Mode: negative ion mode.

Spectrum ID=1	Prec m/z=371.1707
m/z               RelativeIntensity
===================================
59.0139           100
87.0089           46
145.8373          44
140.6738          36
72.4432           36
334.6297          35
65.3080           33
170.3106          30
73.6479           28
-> Ion formula C18H27O8-; adduct and structure open. Some main peaks are unassigned, so the spectrum may be mixed. The spectrum may be mixed. Observed at 2.6 min. CE 30.

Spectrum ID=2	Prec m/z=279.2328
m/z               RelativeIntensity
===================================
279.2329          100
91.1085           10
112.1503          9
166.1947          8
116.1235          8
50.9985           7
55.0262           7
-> Best ion formula, uncertain: C18H31O2-. May be an in-source fragment. Observed at 2.7 min. CE 30.

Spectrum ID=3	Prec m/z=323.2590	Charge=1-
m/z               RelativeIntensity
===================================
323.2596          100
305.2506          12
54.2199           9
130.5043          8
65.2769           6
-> Best ion formula, uncertain: C20H35O3-. This scan alone may not settle the call. Observed at 2.7 min. CE 30.

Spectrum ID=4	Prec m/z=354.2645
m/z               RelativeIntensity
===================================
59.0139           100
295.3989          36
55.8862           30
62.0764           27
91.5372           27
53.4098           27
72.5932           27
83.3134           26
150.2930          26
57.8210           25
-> Ion formula C20H36NO4-; adduct and structure open. This scan alone may not settle the call. Some main peaks are unassigned, so the spectrum may be mixed. Observed at 2.7 min. CE 30.

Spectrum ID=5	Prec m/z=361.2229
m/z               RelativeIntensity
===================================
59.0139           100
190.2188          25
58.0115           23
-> Best ion formula, uncertain: C18H33O7-. The spectrum may be mixed. Observed at 2.7 min. CE 30.
Fragment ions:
  59.0139 C2H3O2-

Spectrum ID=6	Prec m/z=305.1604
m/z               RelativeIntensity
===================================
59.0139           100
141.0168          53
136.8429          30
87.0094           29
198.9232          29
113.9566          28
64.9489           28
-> Best ion formula, uncertain: C14H25O7-. This scan alone may not settle the call. The spectrum may be mixed. Observed at 2.7 min. CE 30.

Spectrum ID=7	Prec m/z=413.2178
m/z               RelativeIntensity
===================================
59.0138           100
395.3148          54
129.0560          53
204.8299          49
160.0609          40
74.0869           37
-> Best ion formula, uncertain: C21H33O8-. This scan alone may not settle the call. The spectrum may be mixed. Observed at 2.6 min. CE 30.

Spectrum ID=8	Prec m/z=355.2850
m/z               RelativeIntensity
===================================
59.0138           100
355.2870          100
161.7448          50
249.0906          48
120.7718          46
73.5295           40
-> Ion formula C21H39O4-; adduct and structure open. This scan alone may not settle the call. The spectrum may be mixed. Observed at 2.6 min. CE 30.

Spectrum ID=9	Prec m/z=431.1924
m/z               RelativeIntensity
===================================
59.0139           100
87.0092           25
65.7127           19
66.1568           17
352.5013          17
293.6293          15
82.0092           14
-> Ion formula C20H31O10-; adduct and structure open. This scan alone may not settle the call. The spectrum may be mixed. Observed at 2.6 min. CE 30.
Fragment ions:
  87.0092 C3H3O3-
  59.0139 C2H3O2-

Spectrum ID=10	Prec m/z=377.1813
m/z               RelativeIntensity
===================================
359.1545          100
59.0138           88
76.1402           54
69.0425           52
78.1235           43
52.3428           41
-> Best ion formula, uncertain: C17H29O9-. This scan alone may not settle the call. Some main peaks are unassigned, so the spectrum may be mixed. The spectrum may be mixed. Observed at 2.6 min. CE 30.

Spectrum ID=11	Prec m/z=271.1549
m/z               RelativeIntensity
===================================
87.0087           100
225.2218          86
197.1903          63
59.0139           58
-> Best ion formula, uncertain: C14H23O5-. The spectrum may be mixed. Observed at 2.6 min. CE 30.
Fragment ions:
  87.0087 C3H3O3-
  59.0139 C2H3O2-

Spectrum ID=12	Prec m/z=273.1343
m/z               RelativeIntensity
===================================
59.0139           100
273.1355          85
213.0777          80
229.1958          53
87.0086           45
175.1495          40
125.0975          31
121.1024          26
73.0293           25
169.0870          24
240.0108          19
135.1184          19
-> Best ion formula, uncertain: C13H21O6-. The spectrum may be mixed. Observed at 2.7 min. CE 30.
Fragment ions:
  273.1355 precursor
  213.0777 C10H13O5-
  169.0870 C9H13O3-
  135.1184 C10H15-
  125.0975 C8H13O-
  121.1024 C9H13-
  87.0086 C3H3O3-
  73.0293 C3H5O2-
  59.0139 C2H3O2-

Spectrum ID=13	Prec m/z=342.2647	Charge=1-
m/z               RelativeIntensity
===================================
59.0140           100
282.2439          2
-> Ion formula C19H36NO4-; adduct and structure open. Observed at 2.6 min. CE 30.
Fragment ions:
  59.0140 C2H3O2-

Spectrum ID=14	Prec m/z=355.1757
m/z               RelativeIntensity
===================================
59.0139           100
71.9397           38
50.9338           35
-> Best ion formula, uncertain: C18H27O7-. The spectrum may be mixed. Observed at 2.7 min. CE 30.
Fragment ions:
  59.0139 C2H3O2-

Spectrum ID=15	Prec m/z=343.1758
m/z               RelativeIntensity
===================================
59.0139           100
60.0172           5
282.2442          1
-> Ion formula C17H27O7-; adduct and structure open. This scan alone may not settle the call. The spectrum may be mixed. Observed at 2.7 min. CE 30.
Fragment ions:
  59.0139 C2H3O2-

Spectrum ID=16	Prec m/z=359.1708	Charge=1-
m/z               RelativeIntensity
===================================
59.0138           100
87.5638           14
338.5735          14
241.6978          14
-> Ion formula C17H27O8-; adduct and structure open. This scan alone may not settle the call. The spectrum may be mixed. Observed at 2.6 min. CE 30.
Fragment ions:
  59.0138 C2H3O2-

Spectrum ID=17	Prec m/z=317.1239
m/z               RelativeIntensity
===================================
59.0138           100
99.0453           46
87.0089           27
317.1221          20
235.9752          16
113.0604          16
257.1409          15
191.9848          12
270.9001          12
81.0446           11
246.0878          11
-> Best ion formula, uncertain: C14H21O8-. The spectrum may be mixed. Observed at 2.6 min. CE 30.
Fragment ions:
  317.1221 precursor
  113.0604 C6H9O2-
  99.0453 C5H7O2-
  87.0089 C3H3O3-
  59.0138 C2H3O2-

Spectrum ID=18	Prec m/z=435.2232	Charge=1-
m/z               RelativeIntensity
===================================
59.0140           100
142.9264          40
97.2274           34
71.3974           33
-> Best ion formula, uncertain: C20H35O10-. This scan alone may not settle the call. The spectrum may be mixed. Observed at 2.6 min. CE 30.

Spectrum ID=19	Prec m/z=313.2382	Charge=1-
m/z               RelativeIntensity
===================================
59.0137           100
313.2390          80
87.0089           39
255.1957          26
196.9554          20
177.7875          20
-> Best ion formula, uncertain: C18H33O4-. The spectrum may be mixed. Observed at 2.7 min. CE 30.
Fragment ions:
  313.2390 precursor
  255.1957 C15H27O3-
  87.0089 C3H3O3-
  59.0137 C2H3O2-

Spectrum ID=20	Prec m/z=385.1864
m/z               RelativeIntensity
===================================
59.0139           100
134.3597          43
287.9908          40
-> Ion formula C19H29O8-; adduct and structure open. This scan alone may not settle the call. The spectrum may be mixed. Observed at 2.7 min. CE 30.
Fragment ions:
  59.0139 C2H3O2-

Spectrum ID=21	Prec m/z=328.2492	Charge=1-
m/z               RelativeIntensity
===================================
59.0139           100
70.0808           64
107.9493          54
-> Best ion formula, uncertain: C18H34NO4-. Some main peaks are unassigned, so the spectrum may be mixed. Observed at 2.7 min. CE 30.

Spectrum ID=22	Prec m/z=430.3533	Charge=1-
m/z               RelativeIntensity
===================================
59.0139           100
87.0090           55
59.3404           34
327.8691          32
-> Best ion formula, uncertain: C24H48NO5-. This scan alone may not settle the call. Observed at 2.7 min. CE 30.
Fragment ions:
  87.0090 C3H3O3-
  59.0139 C2H3O2-

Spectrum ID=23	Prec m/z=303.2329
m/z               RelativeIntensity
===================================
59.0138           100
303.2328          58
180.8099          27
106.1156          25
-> Best ion formula, uncertain: C20H31O2-. This scan alone may not settle the call. The spectrum may be mixed. Observed at 2.7 min. CE 30.
Fragment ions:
  303.2328 precursor
  59.0138 C2H3O2-

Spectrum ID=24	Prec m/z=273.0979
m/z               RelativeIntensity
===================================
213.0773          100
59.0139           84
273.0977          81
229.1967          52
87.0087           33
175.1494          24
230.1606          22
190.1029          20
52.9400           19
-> Ion formula C12H17O7-; adduct and structure open. This scan alone may not settle the call. The spectrum may be mixed. Observed at 2.6 min. CE 30.
Fragment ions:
  273.0977 precursor
  213.0773 C10H13O5-
  87.0087 C3H3O3-
  59.0139 C2H3O2-

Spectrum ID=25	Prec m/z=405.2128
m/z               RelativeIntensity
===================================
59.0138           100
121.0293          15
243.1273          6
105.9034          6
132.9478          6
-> Best ion formula, uncertain: C19H33O9-. This scan alone may not settle the call. The spectrum may be mixed. Observed at 2.6 min. CE 30.
Fragment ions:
  121.0293 C7H5O2-
  59.0138 C2H3O2-

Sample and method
Organism: Caenorhabditis elegans
Instrument: Thermo Orbitrap ID-X Tribrid
Method: negative mode lipidomics, C18
Genotype: wild type
Medium: NGM plates with OP50, 51 mM NaCl
Time: day 1 adult
Material: whole worms (day 1 adults)
Sample: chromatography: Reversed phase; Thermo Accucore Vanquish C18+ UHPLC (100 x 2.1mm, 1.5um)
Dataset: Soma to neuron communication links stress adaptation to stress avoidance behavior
